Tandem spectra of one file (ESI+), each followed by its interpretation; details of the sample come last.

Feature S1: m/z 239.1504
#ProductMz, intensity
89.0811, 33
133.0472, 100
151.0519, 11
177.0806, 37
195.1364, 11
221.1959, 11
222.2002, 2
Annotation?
Composition C10H23O6+; not identified further. A better scan would help confirm this. Some main peaks are unassigned, so the spectrum may be mixed. It comes off at 145 s.

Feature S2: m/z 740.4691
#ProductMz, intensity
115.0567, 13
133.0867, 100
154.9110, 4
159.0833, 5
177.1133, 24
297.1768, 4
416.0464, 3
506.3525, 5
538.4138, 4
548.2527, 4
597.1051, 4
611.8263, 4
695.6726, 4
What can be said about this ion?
Likely HO-PEG16-OH, OCCOCCOCCOCCOCCOCCOCCOCCOCCOCCOCCOCCOCCOCCOCCOCCO or a close isomer (C32H66O17, [M+NH4]+). A better scan would help confirm this. Estimated probability 0.70. It comes off at 145 s.
Fragment ions: 177.1133 C8H17O4+ | 133.0867 C6H13O3+
Candidates for C32H66O17 [M+NH4]+, with the chance of each: HO-PEG16-OH, OCCOCCOCCOCCOCCOCCOCCOCCOCCOCCOCCOCCOCCOCCOCCOCCO, p=35% | other, p=65%

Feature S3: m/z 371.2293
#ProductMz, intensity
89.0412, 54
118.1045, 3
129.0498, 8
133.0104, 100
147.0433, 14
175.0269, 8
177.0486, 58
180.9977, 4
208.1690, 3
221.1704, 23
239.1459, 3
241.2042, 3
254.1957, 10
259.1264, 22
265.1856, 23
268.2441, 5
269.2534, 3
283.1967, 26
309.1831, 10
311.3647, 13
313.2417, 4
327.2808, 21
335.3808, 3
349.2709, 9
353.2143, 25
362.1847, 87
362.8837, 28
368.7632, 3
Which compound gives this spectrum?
Composition C16H35O9+; not identified further. A better scan would help confirm this. Some main peaks are unassigned, so the spectrum may be mixed. It comes off at 148 s.

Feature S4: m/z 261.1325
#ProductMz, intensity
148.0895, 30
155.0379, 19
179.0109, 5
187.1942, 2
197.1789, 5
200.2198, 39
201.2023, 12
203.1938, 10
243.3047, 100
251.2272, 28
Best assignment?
Best ion formula, uncertain: C10H22NaO6+. A better scan would help confirm this. Some main peaks are unassigned, so the spectrum may be mixed. It comes off at 149 s.

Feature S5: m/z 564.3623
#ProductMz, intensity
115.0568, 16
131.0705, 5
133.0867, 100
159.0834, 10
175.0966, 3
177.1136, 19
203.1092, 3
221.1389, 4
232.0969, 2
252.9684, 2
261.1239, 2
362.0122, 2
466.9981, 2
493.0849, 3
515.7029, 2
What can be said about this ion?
[M+NH4]+ of C24H50O13, probably dodecaethylene glycol, OCCOCCOCCOCCOCCOCCOCCOCCOCCOCCOCCOCCO. Class: Organooxygen compounds. Estimated probability 0.74. It comes off at 152 s.
Fragment ions: 177.1136 C8H17O4+ from *CCOCCOCCOCCO | 133.0867 C6H13O3+ from *CCOCCOCCO | 131.0705 C6H11O3+
Candidates for C24H50O13 [M+NH4]+, with the chance of each: dodecaethylene glycol, OCCOCCOCCOCCOCCOCCOCCOCCOCCOCCOCCOCCO, p=74% | other, p=26%

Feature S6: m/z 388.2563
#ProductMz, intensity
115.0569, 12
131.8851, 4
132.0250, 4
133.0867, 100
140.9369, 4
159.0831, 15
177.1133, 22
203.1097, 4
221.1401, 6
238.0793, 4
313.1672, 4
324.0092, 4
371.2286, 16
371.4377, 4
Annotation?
[M+NH4]+ of C16H34O9, probably Octaethylene glycol, OCCOCCOCCOCCOCCOCCOCCOCCO. A better scan would help confirm this. Estimated probability 0.72. It comes off at 153 s.
Fragment ions: 371.2286 C16H35O9+ (loss of NH3) | 177.1133 C8H17O4+ from *CCOCCOCCOCCO | 133.0867 C6H13O3+ from *CCOCCOCCO
Candidates for C16H34O9 [M+NH4]+, with the chance of each: Octaethylene glycol, OCCOCCOCCOCCOCCOCCOCCOCCO, p=72% | other, p=28%

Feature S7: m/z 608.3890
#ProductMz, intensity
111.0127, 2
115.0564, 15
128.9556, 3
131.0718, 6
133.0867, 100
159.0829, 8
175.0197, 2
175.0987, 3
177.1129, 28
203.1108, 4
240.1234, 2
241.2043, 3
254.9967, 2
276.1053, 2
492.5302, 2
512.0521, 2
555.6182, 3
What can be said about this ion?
[M+NH4]+ of C26H54O14, probably HO-PEG13-OH, OCCOCCOCCOCCOCCOCCOCCOCCOCCOCCOCCOCCOCCO. A better scan would help confirm this. Estimated probability 0.73. It comes off at 153 s.
Fragment ions: 177.1129 C8H17O4+ from *CCOCCOCCOCCO | 133.0867 C6H13O3+ from *CCOCCOCCO | 131.0718 C6H11O3+
Candidates for C26H54O14 [M+NH4]+, with the chance of each: HO-PEG13-OH, OCCOCCOCCOCCOCCOCCOCCOCCOCCOCCOCCOCCOCCO, p=73% | other, p=27%

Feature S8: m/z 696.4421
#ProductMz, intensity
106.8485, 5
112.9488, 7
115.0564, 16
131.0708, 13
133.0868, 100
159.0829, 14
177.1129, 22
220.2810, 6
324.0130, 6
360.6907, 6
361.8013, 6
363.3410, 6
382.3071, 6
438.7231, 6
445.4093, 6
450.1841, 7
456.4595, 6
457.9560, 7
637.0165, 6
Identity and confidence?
[M+NH4]+ of C30H62O16, probably HO-PEG15-OH, OCCOCCOCCOCCOCCOCCOCCOCCOCCOCCOCCOCCOCCOCCOCCO. Estimated probability 0.77. It comes off at 156 s.
Fragment ions: 177.1129 C8H17O4+ from *CCOCCOCCOCCO | 133.0868 C6H13O3+ from *CCOCCOCCO | 131.0708 C6H11O3+
Candidates for C30H62O16 [M+NH4]+, with the chance of each: HO-PEG15-OH, OCCOCCOCCOCCOCCOCCOCCOCCOCCOCCOCCOCCOCCOCCOCCO, p=77% | other, p=23%

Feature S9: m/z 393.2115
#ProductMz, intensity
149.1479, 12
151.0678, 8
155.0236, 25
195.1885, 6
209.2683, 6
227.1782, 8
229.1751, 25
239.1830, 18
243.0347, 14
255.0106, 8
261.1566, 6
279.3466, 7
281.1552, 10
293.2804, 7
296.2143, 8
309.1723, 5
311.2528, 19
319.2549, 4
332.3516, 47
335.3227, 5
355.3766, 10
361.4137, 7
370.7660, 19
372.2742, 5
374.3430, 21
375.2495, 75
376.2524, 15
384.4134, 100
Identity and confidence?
Best ion formula, uncertain: C16H34NaO9+. This ion alone may not settle the call. Some main peaks are unassigned, so the spectrum may be mixed. It comes off at 158 s.

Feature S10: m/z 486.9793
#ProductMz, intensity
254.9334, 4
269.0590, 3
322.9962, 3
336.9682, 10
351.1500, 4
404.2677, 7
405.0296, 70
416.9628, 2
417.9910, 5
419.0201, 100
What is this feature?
Likely salt cluster ion: C10H12O10F3Na6+. A better scan would help confirm this. Estimated probability 0.76. It comes off at 163 s.

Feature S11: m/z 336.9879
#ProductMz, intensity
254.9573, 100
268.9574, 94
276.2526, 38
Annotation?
Reads as inorganic or metal-containing ion. Estimated probability 0.65. It comes off at 164 s.

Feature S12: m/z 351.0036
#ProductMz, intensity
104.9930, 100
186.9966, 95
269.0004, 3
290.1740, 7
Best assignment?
Likely salt cluster ion: C8H12O8Na5+. Estimated probability 0.97. It comes off at 164 s.

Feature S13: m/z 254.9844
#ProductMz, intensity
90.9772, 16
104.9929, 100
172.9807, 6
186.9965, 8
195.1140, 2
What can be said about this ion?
Likely salt cluster ion: C5H7O6Na4+. Estimated probability 0.97. It comes off at 165 s.

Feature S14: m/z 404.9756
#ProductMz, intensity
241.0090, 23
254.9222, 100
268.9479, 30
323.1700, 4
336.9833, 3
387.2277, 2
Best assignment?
Reads as inorganic or metal-containing ion. Estimated probability 0.80. It comes off at 166 s.

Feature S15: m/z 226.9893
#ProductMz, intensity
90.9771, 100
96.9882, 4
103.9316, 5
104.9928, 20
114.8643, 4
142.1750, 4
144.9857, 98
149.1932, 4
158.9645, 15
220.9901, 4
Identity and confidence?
Reads as inorganic or metal-containing ion. Estimated probability 0.80. It comes off at 166 s.

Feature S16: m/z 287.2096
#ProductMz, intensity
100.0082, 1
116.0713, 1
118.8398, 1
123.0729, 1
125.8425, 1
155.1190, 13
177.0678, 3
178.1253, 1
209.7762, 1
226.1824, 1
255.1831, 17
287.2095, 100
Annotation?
Losses from the precursor: CH4O to 255.1831. Small ions: 155.1190 C8H15N2O+, 116.0713 C5H10NO2+. Ranked ion formulas (unconfirmed): C13H27N4O3+, score 0.19. It comes off at 169 s.

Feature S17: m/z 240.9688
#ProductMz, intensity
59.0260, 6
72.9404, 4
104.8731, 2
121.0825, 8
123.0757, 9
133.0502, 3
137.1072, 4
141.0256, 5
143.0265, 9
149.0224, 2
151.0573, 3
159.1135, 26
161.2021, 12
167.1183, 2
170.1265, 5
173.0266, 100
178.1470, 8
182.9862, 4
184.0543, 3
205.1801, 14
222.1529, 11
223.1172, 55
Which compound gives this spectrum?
Likely salt cluster ion: C4H5O6Na4+. A better scan would help confirm this. Estimated probability 0.94. It comes off at 171 s.

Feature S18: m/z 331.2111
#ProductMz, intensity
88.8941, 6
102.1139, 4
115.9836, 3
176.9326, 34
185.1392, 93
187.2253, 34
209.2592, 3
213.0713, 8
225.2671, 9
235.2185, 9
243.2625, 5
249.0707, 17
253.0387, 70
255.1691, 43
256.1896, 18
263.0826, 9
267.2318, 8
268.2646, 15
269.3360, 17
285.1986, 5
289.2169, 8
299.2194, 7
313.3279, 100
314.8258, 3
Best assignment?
Best ion formula, uncertain: C15H32NaO6+. This ion alone may not settle the call. Some main peaks are unassigned, so the spectrum may be mixed. It comes off at 179 s.

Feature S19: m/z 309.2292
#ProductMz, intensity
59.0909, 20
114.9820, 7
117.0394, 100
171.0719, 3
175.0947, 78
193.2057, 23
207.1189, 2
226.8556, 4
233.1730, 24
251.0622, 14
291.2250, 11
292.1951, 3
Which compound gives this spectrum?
Best ion formula, uncertain: C15H33O6+. A better scan would help confirm this. Some main peaks are unassigned, so the spectrum may be mixed. It comes off at 179 s.

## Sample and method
Sample origin: Homo sapiens
MS platform: LTQ Orbitrap Velos
Treatment: viral protein NSP10 plasmid
Time: 48 h
Strain: HEK293T
Material: cells
Dataset: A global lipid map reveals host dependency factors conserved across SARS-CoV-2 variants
